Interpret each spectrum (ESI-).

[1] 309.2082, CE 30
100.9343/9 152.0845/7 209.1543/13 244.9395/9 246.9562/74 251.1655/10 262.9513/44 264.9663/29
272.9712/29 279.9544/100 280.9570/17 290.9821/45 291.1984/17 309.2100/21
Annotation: Ion formula C18H29O4-; adduct and structure open. This scan alone may not settle the call. Much of the strong signal is not assigned to this ion. The spectrum may be mixed. Elutes at 283 s.

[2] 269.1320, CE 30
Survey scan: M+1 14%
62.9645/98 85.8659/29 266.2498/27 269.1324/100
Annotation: C14H22O3P-; most likely C14H23O3P as [M-H]-. No structure assigned. Estimated probability 0.73. Elutes at 283 s.

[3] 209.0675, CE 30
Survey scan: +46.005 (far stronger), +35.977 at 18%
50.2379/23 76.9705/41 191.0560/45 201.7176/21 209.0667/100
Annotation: Best ion formula, uncertain: C7H13O7-. This scan alone may not settle the call. Elutes at 284 s.

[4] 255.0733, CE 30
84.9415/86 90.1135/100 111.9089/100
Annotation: Best ion formula, uncertain: C8H15O9-. This ion alone may not settle the call. Elutes at 284 s.

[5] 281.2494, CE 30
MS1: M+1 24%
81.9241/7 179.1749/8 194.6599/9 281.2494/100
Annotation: Best ion formula, uncertain: C18H33O2-. This scan alone may not settle the call. Elutes at 284 s.

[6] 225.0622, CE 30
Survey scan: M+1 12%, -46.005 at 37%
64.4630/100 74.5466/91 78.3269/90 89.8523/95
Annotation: Ion formula C7H13O8-; adduct and structure open. This scan alone may not settle the call. Much of the strong signal is not assigned to this ion. Elutes at 284 s.

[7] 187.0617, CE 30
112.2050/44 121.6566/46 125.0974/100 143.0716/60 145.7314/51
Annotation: C8H11O5-; most likely C8H12O5 as [M-H]-. No structure assigned. Much of the strong signal is not assigned to this ion. Elutes at 285 s.

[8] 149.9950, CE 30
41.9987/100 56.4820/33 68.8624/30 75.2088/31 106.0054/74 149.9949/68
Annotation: C5N3O3-; most likely C5HN3O3 as [M-H]-. No structure assigned. Elutes at 285 s.

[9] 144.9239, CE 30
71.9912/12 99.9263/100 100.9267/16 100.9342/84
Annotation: Likely inorganic or metal-containing ion. This scan alone may not settle the call. Estimated probability 0.78. Elutes at 285 s.

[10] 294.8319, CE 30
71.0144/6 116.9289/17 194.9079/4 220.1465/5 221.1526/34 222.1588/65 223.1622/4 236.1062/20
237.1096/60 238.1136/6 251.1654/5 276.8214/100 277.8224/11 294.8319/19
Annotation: Likely inorganic or metal-containing ion. This scan alone may not settle the call. Estimated probability 0.78. The spectrum may be mixed. Elutes at 285 s.

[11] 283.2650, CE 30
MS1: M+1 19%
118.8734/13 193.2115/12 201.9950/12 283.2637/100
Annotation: Ion formula C18H35O2-; adduct and structure open. Elutes at 286 s.

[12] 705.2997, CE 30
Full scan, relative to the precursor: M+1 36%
85.0299/100 [C4H5O2-] 103.0405/75 [C4H7O3-] 323.2175/27 577.0476/27 631.1705/28 652.4827/30
Annotation: Best ion formula, uncertain: C32H49O17-. Estimated probability 0.51. Elutes at 286 s.

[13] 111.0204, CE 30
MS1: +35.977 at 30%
41.9987/36 [CNO- loss of C3H3NO] 42.0244/15 111.0205/100 [precursor]
Annotation: Ion formula C4H3N2O2-; adduct and structure open. This scan alone may not settle the call. Estimated probability 0.90. Elutes at 286 s.

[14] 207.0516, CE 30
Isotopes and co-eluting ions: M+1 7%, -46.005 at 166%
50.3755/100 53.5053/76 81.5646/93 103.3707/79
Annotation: Ion formula C7H11O7-; adduct and structure open. This scan alone may not settle the call. Much of the strong signal is not assigned to this ion. Elutes at 286 s.

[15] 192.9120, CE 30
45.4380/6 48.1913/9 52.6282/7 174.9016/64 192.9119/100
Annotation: Likely inorganic or metal-containing ion. This scan alone may not settle the call. Estimated probability 0.78. Elutes at 286 s.

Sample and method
MS platform: Thermo Orbitrap Exploris 120
Sample: material: sterilized milk culture; group: thermophile; method: negative ion mode; strain: isolate BR2; treatment: thermophilic isolate inoculated, 55 C for 48 hours; chromatography: Reversed phase; ACQUITY UPLC HSS T3 (150 x 2.1mm,1.8um)
Dataset: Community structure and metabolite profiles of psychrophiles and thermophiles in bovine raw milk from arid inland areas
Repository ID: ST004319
